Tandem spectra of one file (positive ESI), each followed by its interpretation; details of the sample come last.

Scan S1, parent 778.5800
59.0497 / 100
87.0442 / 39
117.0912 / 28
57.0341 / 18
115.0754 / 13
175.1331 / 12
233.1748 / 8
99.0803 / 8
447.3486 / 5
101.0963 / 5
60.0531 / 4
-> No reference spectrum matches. No confident formula. Small ions: 87.0442 C4H7O2+, 59.0497 C3H7O+, 57.0341 C3H5O+. tR 7.0 min.

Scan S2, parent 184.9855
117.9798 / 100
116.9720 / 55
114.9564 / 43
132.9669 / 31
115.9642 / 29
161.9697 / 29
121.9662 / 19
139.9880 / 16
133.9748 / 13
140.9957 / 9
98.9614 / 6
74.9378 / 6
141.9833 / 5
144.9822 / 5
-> Likely inorganic or metal-containing ion. Confidence 0.80. tR 7.2 min.

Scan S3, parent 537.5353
282.2787 / 100 "C18H36NO+"
281.2948 / 29 "C18H37N2+"
299.3051 / 20 "C18H39N2O+"
283.2821 / 5
537.5361 / 5 "C34H69N2O2+ (precursor)"
-> [M+H]+ of C34H68N2O2; a weak lead is N-[2-(hexadecanoylamino)ethyl]hexadecanamide, CCCCCCCCCCCCCCCC(=O)NCCNC(=O)CCCCCCCCCCCCCCC or something close to it. Confidence 0.68. tR 7.2 min.
Possible structures for C34H68N2O2 [M+H]+ (probability): N-[2-(hexadecanoylamino)ethyl]hexadecanamide, CCCCCCCCCCCCCCCC(=O)NCCNC(=O)CCCCCCCCCCCCCCC, p=0.68; not listed, p=0.32

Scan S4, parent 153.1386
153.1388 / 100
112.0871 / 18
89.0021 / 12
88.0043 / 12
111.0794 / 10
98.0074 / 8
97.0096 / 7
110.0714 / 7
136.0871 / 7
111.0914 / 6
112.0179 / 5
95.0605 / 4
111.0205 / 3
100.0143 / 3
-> Best ion formula, uncertain: C9H17N2+. Another ion of the same compound would help confirm this. tR 7.2 min.

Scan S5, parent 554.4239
73.0288 / 100 "C3H5O2+"
89.0597 / 88 "C4H9O2+"
133.0861 / 57
71.0859 / 39 "C5H11+"
536.5380 / 32
57.0340 / 32 "C3H5O+"
85.1014 / 31 "C6H13+"
57.0704 / 30 "C4H9+"
59.0497 / 30 "C3H7O+"
81.0701 / 25 "C6H9+"
270.2786 / 23 "C17H36NO+"
327.2008 / 19 "C14H31O8+"
60.0448 / 10
284.2937 / 10 "C18H38NO+"
-> Best ion formula, uncertain: C28H60NO9+. A better scan would help confirm this. Confidence 0.72. tR 7.0 min.

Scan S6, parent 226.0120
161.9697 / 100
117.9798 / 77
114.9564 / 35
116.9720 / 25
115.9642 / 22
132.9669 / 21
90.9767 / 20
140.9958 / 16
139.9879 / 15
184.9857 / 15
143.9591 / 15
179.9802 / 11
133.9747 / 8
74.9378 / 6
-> Likely inorganic or metal-containing ion. Confidence 0.80. tR 7.0 min.

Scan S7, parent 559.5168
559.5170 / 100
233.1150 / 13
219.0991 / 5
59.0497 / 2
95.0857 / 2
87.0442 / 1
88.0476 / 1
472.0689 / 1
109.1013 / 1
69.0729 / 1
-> Ion formula C34H68N2NaO2+; adduct and structure open. Another ion of the same compound would help confirm this. tR 6.9 min.

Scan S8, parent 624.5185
195.1016 / 100 "C11H15O3+"
167.1068 / 62 "C10H15O2+"
277.1794 / 28 "C17H25O3+"
151.1119 / 24 "C10H15O+"
125.0963 / 23
295.1893 / 22 "C17H27O4+"
87.0441 / 21 "C4H7O2+"
153.0912 / 19 "C9H13O2+"
149.0965 / 16 "C10H13O+"
145.1017 / 15 "C11H13+"
183.1015 / 13 "C10H15O3+"
213.1123 / 13 "C11H17O4+"
133.1013 / 12
81.0701 / 11 "C6H9+"
-> Best ion formula, uncertain: C37H70NO6+. Confidence 0.52. tR 7.0 min.

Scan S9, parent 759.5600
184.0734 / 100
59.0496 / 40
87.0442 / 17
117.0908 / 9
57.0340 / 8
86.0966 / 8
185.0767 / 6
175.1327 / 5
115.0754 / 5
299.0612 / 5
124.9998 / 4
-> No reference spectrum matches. No confident formula. Small ions: 87.0442 C4H7O2+, 86.0966 C5H12N+, 59.0496 C3H7O+, 57.0340 C3H5O+. tR 7.1 min.

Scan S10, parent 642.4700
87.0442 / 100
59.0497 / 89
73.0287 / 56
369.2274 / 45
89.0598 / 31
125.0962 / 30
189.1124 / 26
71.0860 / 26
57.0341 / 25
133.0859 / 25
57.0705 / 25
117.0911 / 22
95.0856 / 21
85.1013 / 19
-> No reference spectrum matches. No confident formula. Small ions: 95.0856 C7H11+, 89.0598 C4H9O2+, 87.0442 C4H7O2+, 85.1013 C6H13+, 73.0287 C3H5O2+, 71.0860 C5H11+, 59.0497 C3H7O+, 57.0705 C4H9+, 57.0341 C3H5O+. Commonly read as 89.0598 (polyethylene glycol unit), though other structures fit. tR 6.9 min.

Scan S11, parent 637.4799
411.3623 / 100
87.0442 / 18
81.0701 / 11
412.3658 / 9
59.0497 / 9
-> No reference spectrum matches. Tentative formulas, best first: C36H65N2O7+ (score 0.17, explains 100%). Small ions: 87.0442 C4H7O2+, 81.0701 C6H9+, 59.0497 C3H7O+. tR 6.8 min.

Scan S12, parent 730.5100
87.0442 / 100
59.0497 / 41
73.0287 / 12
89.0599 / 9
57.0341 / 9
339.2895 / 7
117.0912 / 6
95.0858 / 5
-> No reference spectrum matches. Tentative formulas, best first: C39H72NO11+ (score 0.40, explains 97%). Small ions: 95.0858 C7H11+, 89.0599 C4H9O2+, 87.0442 C4H7O2+, 73.0287 C3H5O2+, 59.0497 C3H7O+, 57.0341 C3H5O+. tR 7.1 min.

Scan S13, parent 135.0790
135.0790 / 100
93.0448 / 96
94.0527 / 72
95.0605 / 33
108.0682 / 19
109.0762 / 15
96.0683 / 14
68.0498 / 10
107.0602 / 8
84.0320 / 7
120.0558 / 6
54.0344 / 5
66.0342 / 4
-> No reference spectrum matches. No confident formula. Losses from the precursor: HCN to 108.0682. Small ions: 107.0602 C6H7N2+, 95.0605 C5H7N2+, 93.0448 C5H5N2+, 68.0498 C4H6N+. tR 7.0 min.

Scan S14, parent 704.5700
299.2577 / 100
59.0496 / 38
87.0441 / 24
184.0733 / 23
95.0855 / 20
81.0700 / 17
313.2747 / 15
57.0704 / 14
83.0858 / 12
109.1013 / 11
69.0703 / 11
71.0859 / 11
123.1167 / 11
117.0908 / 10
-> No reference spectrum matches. Tentative formulas, best first: C39H78NO9+ (score 0.30, explains 100%). Small ions: 123.1167 C9H15+, 109.1013 C8H13+, 95.0855 C7H11+, 87.0441 C4H7O2+, 83.0858 C6H11+, 81.0700 C6H9+, 71.0859 C5H11+, 69.0703 C5H9+, 59.0496 C3H7O+, 57.0704 C4H9+. tR 7.2 min.

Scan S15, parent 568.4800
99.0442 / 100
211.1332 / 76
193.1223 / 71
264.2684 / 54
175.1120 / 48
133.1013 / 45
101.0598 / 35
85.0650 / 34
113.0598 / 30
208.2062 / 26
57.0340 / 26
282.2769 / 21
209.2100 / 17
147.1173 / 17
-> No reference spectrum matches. No confident formula. Small ions: 147.1173 C11H15+, 57.0340 C3H5O+. tR 7.2 min.

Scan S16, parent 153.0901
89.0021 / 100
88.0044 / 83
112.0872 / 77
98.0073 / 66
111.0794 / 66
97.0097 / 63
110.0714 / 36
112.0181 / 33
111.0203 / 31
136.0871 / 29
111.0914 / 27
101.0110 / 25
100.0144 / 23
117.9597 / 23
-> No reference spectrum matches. No confident formula. Losses from the precursor: C2H2O to 111.0794. Small ions: 111.0914 C6H11N2+. tR 7.0 min.

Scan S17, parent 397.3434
397.3467 / 100 "C28H45O+ (precursor)"
81.0701 / 39 "C6H9+"
89.0599 / 19
95.0856 / 18 "C7H11+"
107.0859 / 16 "C8H11+"
161.1326 / 9 "C12H17+"
135.1173 / 7 "C10H15+"
109.1012 / 7 "C8H13+"
145.1005 / 7 "C11H13+"
71.0860 / 7 "C5H11+"
83.0854 / 6 "C6H11+"
93.0702 / 6 "C7H9+"
147.1166 / 6 "C11H15+"
379.3113 / 6
-> Best ion formula, uncertain: C28H45O+. Confidence 0.80. tR 7.0 min.

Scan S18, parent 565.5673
282.2786 / 100 "C18H36NO+"
310.3096 / 93 "C20H40NO+"
281.2948 / 30 "C18H37N2+"
309.3258 / 30 "C20H41N2+"
299.3051 / 23 "C18H39N2O+"
327.3369 / 23 "C20H43N2O+"
565.5658 / 11 "C36H73N2O2+ (precursor)"
311.3134 / 7
283.2818 / 5
-> [M+H]+ of C36H72N2O2; probably N-[2-(hexadecanoylamino)ethyl]octadecanamide, CCCCCCCCCCCCCCCCCC(=O)NCCNC(=O)CCCCCCCCCCCCCCC or a near isomer. Likely class: Fatty Acyls. Confidence 0.73. tR 7.2 min.
Possible structures for C36H72N2O2 [M+H]+ (probability): N-[2-(hexadecanoylamino)ethyl]octadecanamide, CCCCCCCCCCCCCCCCCC(=O)NCCNC(=O)CCCCCCCCCCCCCCC, p=0.73; not listed, p=0.27

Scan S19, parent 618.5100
395.3672 / 100 "C29H47+"
81.0702 / 34 "C6H9+"
159.1172 / 25 "C12H15+"
145.1015 / 20 "C11H13+"
189.1121 / 18 "C9H17O4+"
133.1013 / 17
109.1013 / 15 "C8H13+"
107.0857 / 15 "C8H11+"
57.0705 / 14 "C4H9+"
413.3791 / 14 "C29H49O+"
71.0858 / 13 "C5H11+"
173.1330 / 8 "C13H17+"
95.0857 / 7 "C7H11+"
83.0856 / 7 "C6H11+"
-> C38H68NO5+; most likely C38H64O5 as [M+NH4]+. No structure assigned. Confidence 0.76. tR 6.9 min.

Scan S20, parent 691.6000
321.2401 / 100 "C18H34NaO3+"
691.6026 / 95 "C45H80NaO3+ (precursor)"
59.0497 / 16 "C3H7O+"
95.0857 / 9 "C7H11+"
-> Best ion formula, uncertain: C45H80NaO3+. Confidence 0.66. tR 7.0 min.
Possible structures for C45H80O3 [M+Na]+ (probability): CCCCCCC(O)CC=CCCCCCCCC(=O)OC1CCC2(C)C(CCC3C2CCC2(C)C(C(C)CCCC(C)C)CCC32)C1 (in silico), p=0.13; not listed, p=0.87

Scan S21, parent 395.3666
395.3692 / 100 "C29H47+ (precursor)"
81.0701 / 70 "C6H9+"
145.1015 / 64 "C11H13+"
159.1169 / 62 "C12H15+"
133.1014 / 51
95.0857 / 49 "C7H11+"
147.1173 / 42 "C11H15+"
109.1013 / 33 "C8H13+"
57.0705 / 31 "C4H9+"
71.0860 / 30 "C5H11+"
69.0703 / 29 "C5H9+"
107.0857 / 29 "C8H11+"
97.1013 / 25 "C7H13+"
173.1326 / 23 "C13H17+"
-> C29H47+; most likely C29H50O2 as [M+H-2H2O]+. No structure assigned. Confidence 0.86. tR 6.9 min.

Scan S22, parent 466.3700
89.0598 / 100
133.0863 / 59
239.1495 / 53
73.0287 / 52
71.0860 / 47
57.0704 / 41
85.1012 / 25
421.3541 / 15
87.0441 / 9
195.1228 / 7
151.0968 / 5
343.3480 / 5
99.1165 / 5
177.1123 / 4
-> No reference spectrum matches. No confident formula. Small ions: 89.0598 C4H9O2+, 87.0441 C4H7O2+, 85.1012 C6H13+, 73.0287 C3H5O2+, 71.0860 C5H11+, 57.0704 C4H9+. Commonly read as 89.0598 (polyethylene glycol unit), though other structures fit. tR 7.1 min.

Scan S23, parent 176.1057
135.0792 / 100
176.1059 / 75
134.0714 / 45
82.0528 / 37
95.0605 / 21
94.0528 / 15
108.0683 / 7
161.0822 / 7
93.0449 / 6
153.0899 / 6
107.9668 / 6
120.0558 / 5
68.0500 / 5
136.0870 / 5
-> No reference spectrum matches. No confident formula. tR 6.9 min.

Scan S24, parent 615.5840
615.5821 / 100 "C38H76N2NaO2+ (precursor)"
87.0442 / 68 "C4H7O2+"
59.0496 / 17 "C3H7O+"
88.0476 / 4
-> [M+Na]+ of C38H76N2O2; a weak lead is CCCCCCCCCCCCCCCCCC(=O)NCCNC(=O)CCCCCCCCCCCCCCCCC or something close to it. Likely class: Fatty Acyls. Another ion of the same compound would help confirm this. Confidence 0.66. tR 7.1 min.

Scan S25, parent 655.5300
145.0608 / 100 "C5H9N2O3+"
308.2578 / 75 "C19H34NO2+"
106.0500 / 63 "C3H8NO3+"
280.2635 / 44 "C18H34NO+"
395.2906 / 40 "C22H39N2O4+"
60.0449 / 28 "C2H6NO+"
95.0853 / 27 "C7H11+"
413.3022 / 26 "C22H41N2O5+"
81.0701 / 26 "C6H9+"
233.2261 / 25 "C17H29+"
97.1012 / 23 "C7H13+"
121.1011 / 20
83.0855 / 20 "C6H11+"
109.1014 / 19 "C8H13+"
-> C37H71N2O7+; most likely C37H70N2O7 as [M+H]+. No structure assigned. Confidence 0.99. tR 6.9 min.
Possible structures for C37H70N2O7 [M+H]+ (probability): CC(C)CCCCCCCCCCCC(=O)OC(CCCCCCCCCCCC(C)C)CC(=O)NCC(=O)NC(CO)C(=O)O, p=0.30; NAGlySer 15:0/17:0, CCCCCCCCCCCCCCC(=O)OC(CCCCCCCC)CCCCCCCC(=O)NCC(=O)NC(CO)C(=O)O, p=0.03; not listed, p=0.67

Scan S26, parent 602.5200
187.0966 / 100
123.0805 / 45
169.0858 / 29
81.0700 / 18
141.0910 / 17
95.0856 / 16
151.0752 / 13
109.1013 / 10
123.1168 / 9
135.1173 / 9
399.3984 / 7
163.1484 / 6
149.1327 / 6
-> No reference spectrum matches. No confident formula. Small ions: 163.1484 C12H19+, 149.1327 C11H17+, 135.1173 C10H15+, 123.1168 C9H15+, 109.1013 C8H13+, 95.0856 C7H11+, 81.0700 C6H9+. tR 6.9 min.

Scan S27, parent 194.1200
194.1177 / 100 "C11H16NO2+ (precursor)"
135.0442 / 46 "C8H7O2+"
135.1171 / 17 "C10H15+"
58.0657 / 16 "C3H8N+"
89.0599 / 15
93.0697 / 7 "C7H9+"
136.0869 / 4
110.0714 / 3
177.1135 / 3
70.0654 / 3 "C4H8N+"
135.0802 / 3
152.0820 / 3
60.0449 / 3 "C2H6NO+"
107.0856 / 3 "C8H11+"
-> C11H16NO2+; most likely C11H15NO2 as [M+H]+. No structure assigned. Confidence 0.82. tR 7.1 min.

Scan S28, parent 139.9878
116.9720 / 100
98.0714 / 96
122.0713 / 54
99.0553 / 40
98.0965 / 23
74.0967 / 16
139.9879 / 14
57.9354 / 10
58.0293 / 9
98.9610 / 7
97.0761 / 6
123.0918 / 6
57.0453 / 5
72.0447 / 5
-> Likely inorganic or metal-containing ion. A better scan would help confirm this. Confidence 0.78. tR 7.2 min.

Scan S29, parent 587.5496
587.5493 / 100 "C36H72N2NaO2+ (precursor)"
59.0497 / 19 "C3H7O+"
117.0912 / 5 "C6H13O2+"
275.1628 / 4
57.0340 / 3 "C3H5O+"
81.0312 / 3 "C3H6NaO+"
261.1458 / 2
175.1329 / 1
115.0750 / 1 "C6H11O2+"
-> [M+Na]+ of C36H72N2O2; a weak lead is N-[2-(hexadecanoylamino)ethyl]octadecanamide, CCCCCCCCCCCCCCCCCC(=O)NCCNC(=O)CCCCCCCCCCCCCCC or something close to it. Another ion of the same compound would help confirm this. Confidence 0.53. tR 7.2 min.

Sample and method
Source: Homo sapiens
Acquired on: Q Exactive
Preparation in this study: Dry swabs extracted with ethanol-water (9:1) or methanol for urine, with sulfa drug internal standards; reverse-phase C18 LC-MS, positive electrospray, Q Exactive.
Sample metadata: clinical group: healthy; material: anal region; method: C18 positive ESI, Q Exactive; extract: ethanol-water (9:1)
Data set: Amerindians UrbanizationGradient
